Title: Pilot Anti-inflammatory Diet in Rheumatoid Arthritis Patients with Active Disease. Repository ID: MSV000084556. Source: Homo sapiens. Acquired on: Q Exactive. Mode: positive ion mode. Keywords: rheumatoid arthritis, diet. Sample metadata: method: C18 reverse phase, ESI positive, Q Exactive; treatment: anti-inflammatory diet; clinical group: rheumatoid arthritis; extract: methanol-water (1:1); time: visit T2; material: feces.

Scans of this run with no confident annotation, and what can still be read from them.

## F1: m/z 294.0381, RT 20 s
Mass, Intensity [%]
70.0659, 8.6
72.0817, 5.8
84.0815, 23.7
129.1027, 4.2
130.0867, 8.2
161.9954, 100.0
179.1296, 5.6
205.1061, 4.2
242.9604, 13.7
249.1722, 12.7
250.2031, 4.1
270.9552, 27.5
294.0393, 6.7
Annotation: Precursor loses C5H8O4 to 161.9954. Fragments with one fitting formula: 130.0867 C6H12NO2+, 84.0815 C5H10N+, 70.0659 C4H8N+. Often a marker: 84.0815 (lysine or pipecolate immonium); isomers are possible. Formula candidates: C9H13NO8P+ 0.17; C10H13ClNO7+ 0.10. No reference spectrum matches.

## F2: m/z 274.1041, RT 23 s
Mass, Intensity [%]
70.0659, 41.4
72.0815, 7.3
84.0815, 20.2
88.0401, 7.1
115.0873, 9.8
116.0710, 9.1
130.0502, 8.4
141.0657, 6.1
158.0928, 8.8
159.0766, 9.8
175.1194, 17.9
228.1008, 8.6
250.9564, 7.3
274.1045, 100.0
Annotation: Tentative composition C10H16N3O6+. A better scan would help confirm this. (p = 0.81)

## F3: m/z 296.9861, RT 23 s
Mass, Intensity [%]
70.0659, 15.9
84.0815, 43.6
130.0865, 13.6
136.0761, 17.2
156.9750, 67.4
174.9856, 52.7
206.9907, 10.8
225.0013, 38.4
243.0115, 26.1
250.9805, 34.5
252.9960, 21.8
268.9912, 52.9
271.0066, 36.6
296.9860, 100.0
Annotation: Precursor loses CO to 268.9912, CO2 to 252.9960, CH2O2 to 250.9805. Fragments with one fitting formula: 84.0815 C5H10N+, 70.0659 C4H8N+. Often a marker: 84.0815 (lysine or pipecolate immonium), 70.0659 (proline immonium); isomers are possible. Formula candidates: C9H11Cl2N2O3S+ 0.18; C7H11N2O5P2S+ 0.10. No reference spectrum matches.

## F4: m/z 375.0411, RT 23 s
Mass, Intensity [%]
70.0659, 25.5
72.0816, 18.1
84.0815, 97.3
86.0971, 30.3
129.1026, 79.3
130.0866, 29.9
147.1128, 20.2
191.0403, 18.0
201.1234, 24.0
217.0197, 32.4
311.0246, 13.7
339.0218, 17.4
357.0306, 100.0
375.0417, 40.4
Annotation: Precursor loses H2O to 357.0306, 2 H2O to 339.0218, CH2O2 + H2O to 311.0246. Fragments with one fitting formula: 129.1026 C6H13N2O+, 86.0971 C5H12N+, 84.0815 C5H10N+. Often a marker: 86.0971 (leucine or isoleucine immonium), 84.0815 (lysine or pipecolate immonium); isomers are possible. Formula candidates: C14H16ClN2O6S+ 0.29. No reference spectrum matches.

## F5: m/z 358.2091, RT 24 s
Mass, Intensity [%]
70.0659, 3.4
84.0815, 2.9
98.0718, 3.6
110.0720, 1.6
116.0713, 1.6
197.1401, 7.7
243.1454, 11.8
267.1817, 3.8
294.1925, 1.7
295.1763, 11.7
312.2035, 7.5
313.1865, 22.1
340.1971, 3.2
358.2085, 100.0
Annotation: Precursor loses CH2O2 to 312.2035. Assigned ions: 312.2035 C14H26N5O3+, 295.1763 C14H23N4O3+, 243.1454 C10H19N4O3+, 197.1401 C9H17N4O+. Tentative composition C15H28N5O5+. (p = 0.61)

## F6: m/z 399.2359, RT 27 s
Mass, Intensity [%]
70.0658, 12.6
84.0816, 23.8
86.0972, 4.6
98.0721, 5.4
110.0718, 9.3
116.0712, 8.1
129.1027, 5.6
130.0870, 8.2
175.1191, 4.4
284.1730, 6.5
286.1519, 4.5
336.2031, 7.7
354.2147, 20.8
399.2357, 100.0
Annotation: Precursor loses CH3NO to 354.2147. Tentative composition C17H31N6O5+. Another ion of the same compound would help confirm this. (p = 0.75)

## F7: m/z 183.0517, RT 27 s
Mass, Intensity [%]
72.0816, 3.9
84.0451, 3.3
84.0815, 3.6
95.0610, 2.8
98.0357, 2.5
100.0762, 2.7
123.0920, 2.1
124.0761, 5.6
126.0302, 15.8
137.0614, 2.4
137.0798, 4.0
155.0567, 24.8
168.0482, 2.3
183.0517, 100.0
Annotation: Precursor loses CO to 155.0567. Peaks explained: 155.0567 C5H7N4O2+, 126.0302 C4H4N3O2+, 95.0610 C5H7N2+, 84.0451 C4H6NO+. [M+H]+ of C6H6N4O3; a weak lead is 1-methyluric acid, Cn1c(=O)[nH]c2[nH]c(=O)[nH]c2c1=O or something close to it. (p = 0.58).
Chance of each structure for C6H6N4O3 [M+H]+: 47% 1-methyluric acid, Cn1c(=O)[nH]c2[nH]c(=O)[nH]c2c1=O; 5% CN1C(=O)NC(=N)C(=NC=O)C1=O; 48% other

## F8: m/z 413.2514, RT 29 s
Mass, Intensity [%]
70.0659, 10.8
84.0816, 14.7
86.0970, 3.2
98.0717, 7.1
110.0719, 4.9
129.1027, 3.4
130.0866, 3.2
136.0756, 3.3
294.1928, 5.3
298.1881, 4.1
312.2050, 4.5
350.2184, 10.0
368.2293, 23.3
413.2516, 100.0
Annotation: Fragments with one fitting formula: 98.0717 C4H8N3+, 84.0816 C5H10N+, 70.0659 C4H8N+. Often a marker: 84.0816 (lysine or pipecolate immonium), 70.0659 (proline immonium); isomers are possible. Formula candidates: C18H33N6O5+ 0.79. If right, neutral C18H32N6O5, [M+H]+. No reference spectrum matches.
